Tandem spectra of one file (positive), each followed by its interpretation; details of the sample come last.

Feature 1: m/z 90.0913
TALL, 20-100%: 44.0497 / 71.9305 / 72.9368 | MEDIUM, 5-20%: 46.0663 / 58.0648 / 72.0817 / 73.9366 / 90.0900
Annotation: Tentative composition C4H12NO+. The call may need more than this one scan. Some main peaks are unassigned, so the spectrum may be mixed.

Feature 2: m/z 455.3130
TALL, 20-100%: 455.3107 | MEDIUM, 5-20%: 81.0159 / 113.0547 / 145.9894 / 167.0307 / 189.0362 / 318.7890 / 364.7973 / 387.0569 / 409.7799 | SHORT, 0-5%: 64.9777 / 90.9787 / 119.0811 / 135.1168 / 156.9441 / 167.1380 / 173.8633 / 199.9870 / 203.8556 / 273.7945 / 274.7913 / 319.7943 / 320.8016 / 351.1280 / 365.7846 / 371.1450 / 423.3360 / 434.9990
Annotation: Small ions: 135.1168 C10H15+, 119.0811 C4H11N2O2+. No formula scored well. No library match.

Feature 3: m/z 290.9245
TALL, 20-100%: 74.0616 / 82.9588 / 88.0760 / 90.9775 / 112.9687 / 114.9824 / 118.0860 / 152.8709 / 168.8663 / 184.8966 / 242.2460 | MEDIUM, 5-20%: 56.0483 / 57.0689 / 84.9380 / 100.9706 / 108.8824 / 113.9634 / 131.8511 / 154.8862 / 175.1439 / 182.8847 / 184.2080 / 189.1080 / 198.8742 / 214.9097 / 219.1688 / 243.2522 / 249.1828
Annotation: Small ions: 88.0760 C4H10NO+. No formula scored well. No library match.

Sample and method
Source: Homo sapiens
MS platform: 6545 Q-TOF LC/MS
Project: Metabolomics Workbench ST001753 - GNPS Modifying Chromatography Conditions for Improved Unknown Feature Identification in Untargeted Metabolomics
